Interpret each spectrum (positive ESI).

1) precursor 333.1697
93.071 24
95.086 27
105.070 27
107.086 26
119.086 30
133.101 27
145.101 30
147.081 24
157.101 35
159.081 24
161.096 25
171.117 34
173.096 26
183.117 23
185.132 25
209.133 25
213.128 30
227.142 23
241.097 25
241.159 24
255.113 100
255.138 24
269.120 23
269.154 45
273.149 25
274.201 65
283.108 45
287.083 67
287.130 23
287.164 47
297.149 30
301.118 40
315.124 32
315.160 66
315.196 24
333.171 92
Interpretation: Precursor loses H2O to 315.160, CH2O2 to 287.164, CH2O2 + H2O to 269.154, C6H10O5 to 171.117. The ion is C19H25O5+. May be an in-source fragment. (p = 0.95). Retention 5.9 min.

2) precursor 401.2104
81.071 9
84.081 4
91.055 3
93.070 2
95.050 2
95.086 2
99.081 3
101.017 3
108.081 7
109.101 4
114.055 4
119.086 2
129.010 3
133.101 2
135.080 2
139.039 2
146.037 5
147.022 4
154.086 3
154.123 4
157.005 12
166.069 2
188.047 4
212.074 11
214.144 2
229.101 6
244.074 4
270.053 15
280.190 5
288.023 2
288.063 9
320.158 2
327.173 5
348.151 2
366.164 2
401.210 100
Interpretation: Low-mass fragments fit 114.055 C5H8NO2+, 108.081 C7H10N+, 81.071 C6H9+. Retention 5.9 min.

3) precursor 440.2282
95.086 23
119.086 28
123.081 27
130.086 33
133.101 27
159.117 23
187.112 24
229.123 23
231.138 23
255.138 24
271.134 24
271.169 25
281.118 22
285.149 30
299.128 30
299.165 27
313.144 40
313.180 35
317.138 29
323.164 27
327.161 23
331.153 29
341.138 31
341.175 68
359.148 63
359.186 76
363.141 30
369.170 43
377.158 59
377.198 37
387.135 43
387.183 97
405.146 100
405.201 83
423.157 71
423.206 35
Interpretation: Ion formula probably C22H34NO8+. This scan alone may not settle the call. Retention 6.0 min.

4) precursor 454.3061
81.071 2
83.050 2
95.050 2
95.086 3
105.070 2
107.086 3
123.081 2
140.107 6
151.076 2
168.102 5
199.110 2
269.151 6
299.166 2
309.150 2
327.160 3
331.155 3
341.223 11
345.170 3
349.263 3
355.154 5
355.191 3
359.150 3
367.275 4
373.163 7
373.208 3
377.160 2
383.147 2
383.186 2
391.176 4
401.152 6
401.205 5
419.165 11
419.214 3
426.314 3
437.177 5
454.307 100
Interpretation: Precursor loses CO to 426.314. Low-mass fragments fit 140.107 C8H14NO+, 107.086 C8H11+, 95.086 C7H11+. Retention 6.1 min.

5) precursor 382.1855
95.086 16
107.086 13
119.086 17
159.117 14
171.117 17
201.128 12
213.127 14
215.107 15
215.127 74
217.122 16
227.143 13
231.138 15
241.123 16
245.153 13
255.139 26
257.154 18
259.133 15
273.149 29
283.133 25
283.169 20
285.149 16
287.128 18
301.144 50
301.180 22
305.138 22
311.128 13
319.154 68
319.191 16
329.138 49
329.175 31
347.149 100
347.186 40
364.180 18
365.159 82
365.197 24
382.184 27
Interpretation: Precursor loses NH3 to 365.159, H2O + NH3 to 347.149. Likely formula C19H24O7 ([M+NH4]+, ion C19H28NO7+). (p = 0.97). Retention 6.2 min.

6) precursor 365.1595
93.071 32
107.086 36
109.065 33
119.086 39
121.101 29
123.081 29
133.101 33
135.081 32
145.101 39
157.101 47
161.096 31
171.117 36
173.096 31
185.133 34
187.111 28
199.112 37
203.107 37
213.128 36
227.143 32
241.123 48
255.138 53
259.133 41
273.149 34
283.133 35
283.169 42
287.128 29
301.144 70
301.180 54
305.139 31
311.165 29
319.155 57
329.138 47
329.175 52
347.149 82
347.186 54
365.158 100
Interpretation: Precursor loses 2 H2O to 329.138, CH2O2 to 319.155, CH2O2 + H2O to 301.144, C6H10O5 to 203.107. Main product ions: 319.155 C18H23O5+, 301.144 C18H21O4+, 255.138 C17H19O2+. Likely formula C19H24O7 ([M+H]+, ion C19H25O7+). (p = 0.87). Retention 6.2 min.

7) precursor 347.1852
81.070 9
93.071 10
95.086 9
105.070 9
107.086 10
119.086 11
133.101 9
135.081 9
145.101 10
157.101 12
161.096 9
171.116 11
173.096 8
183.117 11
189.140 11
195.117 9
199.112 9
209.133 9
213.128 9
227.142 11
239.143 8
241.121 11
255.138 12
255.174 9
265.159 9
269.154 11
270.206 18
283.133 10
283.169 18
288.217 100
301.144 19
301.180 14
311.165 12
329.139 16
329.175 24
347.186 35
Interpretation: Precursor loses H2O to 329.175, CH2O2 to 301.180, C2H6O to 301.144, CH2O2 + H2O to 283.169. The ion is C20H27O5+. Retention 6.3 min.

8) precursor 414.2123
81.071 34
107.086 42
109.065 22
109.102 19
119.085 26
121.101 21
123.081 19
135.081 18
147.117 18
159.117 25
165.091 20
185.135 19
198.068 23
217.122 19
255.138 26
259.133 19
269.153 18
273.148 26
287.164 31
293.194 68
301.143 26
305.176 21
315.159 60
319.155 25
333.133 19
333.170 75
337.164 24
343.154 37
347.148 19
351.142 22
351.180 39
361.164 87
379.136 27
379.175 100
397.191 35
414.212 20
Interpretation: Likely formula C20H28O8 ([M+NH4]+, ion C20H32NO8+). (p = 0.96). Retention 6.4 min.

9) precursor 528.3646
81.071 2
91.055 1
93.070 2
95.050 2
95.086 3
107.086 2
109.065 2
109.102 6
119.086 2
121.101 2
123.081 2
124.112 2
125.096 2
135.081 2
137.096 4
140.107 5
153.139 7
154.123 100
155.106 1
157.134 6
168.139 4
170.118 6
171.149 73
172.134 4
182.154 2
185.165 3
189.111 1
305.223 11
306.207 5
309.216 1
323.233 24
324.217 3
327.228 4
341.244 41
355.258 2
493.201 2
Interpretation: Low-mass fragments fit 171.149 C9H19N2O+, 154.123 C9H16NO+, 153.139 C9H17N2+. Retention 6.7 min.

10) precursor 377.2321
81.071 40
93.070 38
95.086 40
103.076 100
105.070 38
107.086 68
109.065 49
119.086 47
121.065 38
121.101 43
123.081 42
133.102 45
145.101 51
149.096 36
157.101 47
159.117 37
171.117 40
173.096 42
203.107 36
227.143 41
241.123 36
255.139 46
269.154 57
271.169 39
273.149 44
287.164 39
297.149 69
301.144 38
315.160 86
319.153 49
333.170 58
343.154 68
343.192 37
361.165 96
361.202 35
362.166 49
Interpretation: Likely formula C22H32O5 ([M+H]+, ion C22H33O5+). (p = 0.86). Retention 6.7 min.

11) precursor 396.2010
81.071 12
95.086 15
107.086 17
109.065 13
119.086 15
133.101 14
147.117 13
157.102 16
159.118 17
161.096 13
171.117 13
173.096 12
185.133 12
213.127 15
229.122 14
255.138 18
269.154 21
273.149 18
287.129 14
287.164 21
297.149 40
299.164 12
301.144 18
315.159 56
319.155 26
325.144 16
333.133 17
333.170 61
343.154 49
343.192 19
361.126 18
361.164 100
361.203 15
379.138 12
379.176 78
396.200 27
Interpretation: Precursor loses NH3 to 379.176, H2O + NH3 to 361.164. Likely formula C20H26O7 ([M+NH4]+, ion C20H30NO7+). (p = 0.96). Retention 6.7 min.

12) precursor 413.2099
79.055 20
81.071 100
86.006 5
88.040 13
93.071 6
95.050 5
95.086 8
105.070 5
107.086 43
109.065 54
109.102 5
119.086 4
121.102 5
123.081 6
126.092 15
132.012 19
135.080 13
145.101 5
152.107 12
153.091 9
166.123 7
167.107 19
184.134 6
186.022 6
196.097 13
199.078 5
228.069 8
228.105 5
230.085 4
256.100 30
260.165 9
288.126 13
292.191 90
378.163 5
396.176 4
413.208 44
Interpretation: Low-mass fragments fit 109.065 C7H9O+, 107.086 C8H11+, 81.071 C6H9+. Formula candidates: C20H33N2O5S+ (score 0.25, explains 91%). Retention 6.8 min.

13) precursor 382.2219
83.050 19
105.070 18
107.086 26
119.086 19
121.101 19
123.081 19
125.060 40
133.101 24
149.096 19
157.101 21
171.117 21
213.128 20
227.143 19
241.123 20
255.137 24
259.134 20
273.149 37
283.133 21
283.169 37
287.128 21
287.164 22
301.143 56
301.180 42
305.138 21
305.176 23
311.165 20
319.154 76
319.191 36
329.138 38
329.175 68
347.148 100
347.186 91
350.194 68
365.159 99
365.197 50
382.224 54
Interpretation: Precursor loses NH3 to 365.197, H2O + NH3 to 347.186. Likely formula C20H28O6 ([M+NH4]+, ion C20H32NO6+). (p = 0.94). Retention 6.8 min.

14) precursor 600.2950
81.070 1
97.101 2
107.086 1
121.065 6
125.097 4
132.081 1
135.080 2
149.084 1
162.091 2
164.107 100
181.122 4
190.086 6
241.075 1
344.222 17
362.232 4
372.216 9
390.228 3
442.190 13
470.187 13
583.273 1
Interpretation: Ion formula probably C28H46N3O9S+. (p = 0.53). Retention 6.9 min.

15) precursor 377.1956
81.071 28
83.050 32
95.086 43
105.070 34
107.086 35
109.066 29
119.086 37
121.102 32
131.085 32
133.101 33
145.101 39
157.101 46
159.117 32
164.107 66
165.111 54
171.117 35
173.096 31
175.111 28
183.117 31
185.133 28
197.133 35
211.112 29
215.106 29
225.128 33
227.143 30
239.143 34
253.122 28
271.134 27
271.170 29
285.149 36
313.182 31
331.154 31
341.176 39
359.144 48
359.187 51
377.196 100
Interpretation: Precursor loses H2O to 359.187, 2 H2O to 341.176, C2H6O to 331.154, C6H12O6 to 197.133. Peaks explained: 359.187 C21H27O5+, 341.176 C21H25O4+, 157.101 C12H13+, 145.101 C11H13+, 119.086 C9H11+, 95.086 C7H11+. Likely formula C21H28O6 ([M+H]+, ion C21H29O6+). (p = 0.76). Retention 7.0 min.

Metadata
Source given for the study: environmental samples
Instrument: Q Exactive
Preparation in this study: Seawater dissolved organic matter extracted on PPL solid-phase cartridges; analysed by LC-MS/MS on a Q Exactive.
This injection: extract: PPL solid phase extraction; material: seawater dissolved organic matter (PPL extract); setting: coastal survey (MBHUI)
Study: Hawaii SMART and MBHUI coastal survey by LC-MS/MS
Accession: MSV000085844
